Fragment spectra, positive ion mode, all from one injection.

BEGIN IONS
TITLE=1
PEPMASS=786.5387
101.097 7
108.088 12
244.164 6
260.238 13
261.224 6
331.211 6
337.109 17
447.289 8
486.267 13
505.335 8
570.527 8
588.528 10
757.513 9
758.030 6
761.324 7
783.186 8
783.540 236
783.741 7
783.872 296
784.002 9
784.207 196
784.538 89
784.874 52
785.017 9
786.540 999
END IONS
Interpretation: Best ion formula, uncertain: C42H77NO10P+. A better scan would help confirm this. It comes off at 9.5 min.

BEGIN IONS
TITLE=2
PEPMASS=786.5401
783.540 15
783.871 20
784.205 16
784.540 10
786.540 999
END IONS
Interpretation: Best ion formula, uncertain: C44H78NNaO7P+. This ion alone may not settle the call. It comes off at 9.6 min.

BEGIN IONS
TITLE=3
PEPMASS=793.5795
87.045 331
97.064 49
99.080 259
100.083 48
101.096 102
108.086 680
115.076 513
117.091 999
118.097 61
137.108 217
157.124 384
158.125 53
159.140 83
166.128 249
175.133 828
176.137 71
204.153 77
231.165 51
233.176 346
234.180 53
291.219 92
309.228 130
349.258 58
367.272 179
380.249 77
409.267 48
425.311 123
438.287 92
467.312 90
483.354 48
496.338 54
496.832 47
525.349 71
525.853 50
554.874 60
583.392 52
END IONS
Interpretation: Low-mass fragments fit 159.140 C9H19O2+, 87.045 C4H7O2+. It comes off at 9.9 min.

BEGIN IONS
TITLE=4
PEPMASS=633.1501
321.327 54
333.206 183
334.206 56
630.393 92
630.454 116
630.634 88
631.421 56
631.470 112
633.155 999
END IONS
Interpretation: Reads as siloxane background ion. A better scan would help confirm this. Estimated probability 0.93. It comes off at 9.1 min.

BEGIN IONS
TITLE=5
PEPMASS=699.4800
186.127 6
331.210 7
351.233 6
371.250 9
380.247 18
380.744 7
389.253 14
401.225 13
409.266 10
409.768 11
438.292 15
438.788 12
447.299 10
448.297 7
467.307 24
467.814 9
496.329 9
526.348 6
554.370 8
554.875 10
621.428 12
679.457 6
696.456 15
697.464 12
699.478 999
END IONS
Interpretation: Best ion formula, uncertain: C40H68NaO8+. A better scan would help confirm this. It comes off at 8.9 min.

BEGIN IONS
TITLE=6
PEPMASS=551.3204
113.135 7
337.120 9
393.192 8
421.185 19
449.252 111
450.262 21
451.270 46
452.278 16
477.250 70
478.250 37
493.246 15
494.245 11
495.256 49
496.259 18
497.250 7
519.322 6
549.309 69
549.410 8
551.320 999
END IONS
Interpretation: Mass differences fit C4H8 to 495.256. Low-mass fragments fit 113.135 C8H17+. Formula candidates: C28H48NaO9+ (score 0.13, explains 83%). It comes off at 8.4 min.

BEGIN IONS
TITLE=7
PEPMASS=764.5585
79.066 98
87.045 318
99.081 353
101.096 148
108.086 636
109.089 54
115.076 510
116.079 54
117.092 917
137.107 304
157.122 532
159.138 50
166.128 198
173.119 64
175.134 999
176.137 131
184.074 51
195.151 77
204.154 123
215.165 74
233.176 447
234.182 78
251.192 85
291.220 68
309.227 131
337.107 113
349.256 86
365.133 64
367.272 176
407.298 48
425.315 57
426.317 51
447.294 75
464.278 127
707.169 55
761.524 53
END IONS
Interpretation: Ion C44H79NO7P+, likely [M+H]+ of C44H78NO7P; structure open. A better scan would help confirm this. Estimated probability 0.72. It comes off at 9.6 min.
Peak formulas, by exact mass: 464.278 C22H43NO7P+; 426.317 C24H45NO3P+; 233.176 C12H25O4+; 215.165 C12H23O3+; 184.074 C5H15NO4P+; 175.134 C9H19O3+; 173.119 C9H17O3+; 159.138 C9H19O2+; 157.122 C9H17O2+; 117.092 C6H13O2+; 115.076 C6H11O2+; 101.096 C6H13O+; 99.081 C6H11O+; 87.045 C4H7O2+

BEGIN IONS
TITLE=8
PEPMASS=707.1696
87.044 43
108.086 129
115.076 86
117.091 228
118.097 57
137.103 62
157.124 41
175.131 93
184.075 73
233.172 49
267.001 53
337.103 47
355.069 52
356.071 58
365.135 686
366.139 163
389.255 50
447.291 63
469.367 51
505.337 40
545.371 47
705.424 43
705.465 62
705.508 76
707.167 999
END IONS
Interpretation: Reads as siloxane background ion. A better scan would help confirm this. Estimated probability 0.93. It comes off at 9.6 min.

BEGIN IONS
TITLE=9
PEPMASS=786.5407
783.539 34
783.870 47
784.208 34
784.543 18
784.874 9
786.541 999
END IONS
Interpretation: Best ion formula, uncertain: C44H78NNaO7P+. This ion alone may not settle the call. It comes off at 9.6 min.

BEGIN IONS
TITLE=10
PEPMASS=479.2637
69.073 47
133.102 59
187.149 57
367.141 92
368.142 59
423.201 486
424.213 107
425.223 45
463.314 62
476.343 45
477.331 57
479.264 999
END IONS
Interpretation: Ion C24H40NaO8+, likely [M+Na]+ of C24H40O8; structure open. A better scan would help confirm this. Estimated probability 0.75. It comes off at 8.3 min.
Peak formulas, by exact mass: 479.264 precursor; 423.201 C20H32NaO8+ loss of C4H8; 367.141 C16H24NaO8+; 187.149 C14H19+; 133.102 C10H13+
Structure candidates for C24H40O8 [M+Na]+, most likely first: CC(C)(C)OC(=O)CCOCCOCCOCCOCCOCCOCc1ccccc1 0.34; not listed 0.66

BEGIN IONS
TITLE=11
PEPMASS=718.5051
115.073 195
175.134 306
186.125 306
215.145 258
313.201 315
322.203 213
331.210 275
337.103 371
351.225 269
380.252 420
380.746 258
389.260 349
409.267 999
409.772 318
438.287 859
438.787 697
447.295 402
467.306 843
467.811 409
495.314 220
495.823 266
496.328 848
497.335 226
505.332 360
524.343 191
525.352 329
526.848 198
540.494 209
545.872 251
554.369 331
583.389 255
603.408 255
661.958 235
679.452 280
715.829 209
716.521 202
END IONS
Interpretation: Formula candidates: C38H73NO9P+ (score 0.22, explains 85%). It comes off at 9.5 min.

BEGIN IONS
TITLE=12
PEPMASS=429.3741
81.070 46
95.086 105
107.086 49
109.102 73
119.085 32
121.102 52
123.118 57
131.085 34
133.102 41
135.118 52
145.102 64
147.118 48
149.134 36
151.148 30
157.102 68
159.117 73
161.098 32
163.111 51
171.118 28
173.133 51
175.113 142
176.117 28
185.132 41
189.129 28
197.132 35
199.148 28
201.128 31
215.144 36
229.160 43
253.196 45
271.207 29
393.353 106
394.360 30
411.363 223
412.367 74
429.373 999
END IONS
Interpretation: Tentatively CCC(CCC(C)C1CCC2C3C(=O)C=C4CC(O)CCC4(C)C3CCC12C)C(C)C or a related isomer (C29H48O2, [M+H]+). Estimated probability 0.51. It comes off at 9.4 min.
Peak formulas, by exact mass: 429.373 precursor; 411.363 C29H47O+ loss of H2O; 393.353 C29H45+ loss of 2 H2O; 271.207 C19H27O+; 229.160 C16H21O+; 215.144 C15H19O+; 201.128 C14H17O+; 199.148 C15H19+; 197.132 C15H17+; 189.129 C13H17O+; 185.132 C14H17+; 175.113 C12H15O+; 173.133 C13H17+; 171.118 C13H15+; 163.111 C11H15O+; 161.098 C11H13O+; 159.117 C12H15+; 157.102 C12H13+; 151.148 C11H19+; 149.134 C11H17+; 147.118 C11H15+; 145.102 C11H13+; 135.118 C10H15+; 133.102 C10H13+; 131.085 C10H11+; 123.118 C9H15+; 121.102 C9H13+; 119.085 C9H11+; 109.102 C8H13+; 107.086 C8H11+; 95.086 C7H11+; 81.070 C6H9+
Structure candidates for C29H48O2 [M+H]+, most likely first: CCC(CCC(C)C1CCC2C3C(=O)C=C4CC(O)CCC4(C)C3CCC12C)C(C)C 0.24; 6alpha-hydroxystigmast-4-en-3-one, CCC(CCC(C)C1CCC2C3CC(O)C4=CC(=O)CCC4(C)C3CCC12C)C(C)C 0.10; CCC(CCC(C)C1CCC2C3C(C=O)=C4CC(O)CCC4(C)C3CCC12C)C(C)C 0.05; not listed 0.61

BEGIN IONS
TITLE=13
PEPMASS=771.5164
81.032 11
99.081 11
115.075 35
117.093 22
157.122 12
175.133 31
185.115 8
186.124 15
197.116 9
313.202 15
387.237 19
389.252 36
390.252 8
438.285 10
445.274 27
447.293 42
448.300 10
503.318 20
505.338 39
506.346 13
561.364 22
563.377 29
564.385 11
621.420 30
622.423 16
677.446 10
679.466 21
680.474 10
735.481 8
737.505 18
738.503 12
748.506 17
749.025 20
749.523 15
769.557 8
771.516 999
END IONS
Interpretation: No annotation. It comes off at 9.7 min.

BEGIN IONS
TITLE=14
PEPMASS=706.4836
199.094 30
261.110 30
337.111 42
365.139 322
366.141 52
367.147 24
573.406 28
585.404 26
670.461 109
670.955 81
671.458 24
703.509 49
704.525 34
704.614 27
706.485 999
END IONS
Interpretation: Best ion formula, uncertain: C40H69NO7P+. A better scan would help confirm this. It comes off at 8.9 min.

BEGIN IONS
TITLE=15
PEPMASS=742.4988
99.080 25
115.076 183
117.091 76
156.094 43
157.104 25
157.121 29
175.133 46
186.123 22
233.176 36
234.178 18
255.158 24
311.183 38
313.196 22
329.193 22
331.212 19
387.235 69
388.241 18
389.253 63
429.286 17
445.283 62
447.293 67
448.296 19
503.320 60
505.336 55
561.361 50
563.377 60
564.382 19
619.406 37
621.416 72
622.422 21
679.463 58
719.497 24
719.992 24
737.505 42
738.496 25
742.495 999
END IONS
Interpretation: Formula candidates: C40H73NO9P+ (score 0.13, explains 96%). It comes off at 9.5 min.

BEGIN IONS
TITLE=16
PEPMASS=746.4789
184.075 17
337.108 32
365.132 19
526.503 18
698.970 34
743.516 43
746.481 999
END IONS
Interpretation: Best ion formula, uncertain: C42H69NO8P+. Estimated probability 0.59. It comes off at 9.1 min.
Peak formulas, by exact mass: 746.481 precursor; 526.503 C36H64NO+

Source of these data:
Sample origin: Homo sapiens
Instrument: maXis
Preparation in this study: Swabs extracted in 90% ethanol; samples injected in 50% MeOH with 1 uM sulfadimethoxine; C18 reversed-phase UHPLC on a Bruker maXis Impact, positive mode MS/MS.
Treatment: after probiotic supplement
Clinical group: pregnant
Material: rectal swab
Method: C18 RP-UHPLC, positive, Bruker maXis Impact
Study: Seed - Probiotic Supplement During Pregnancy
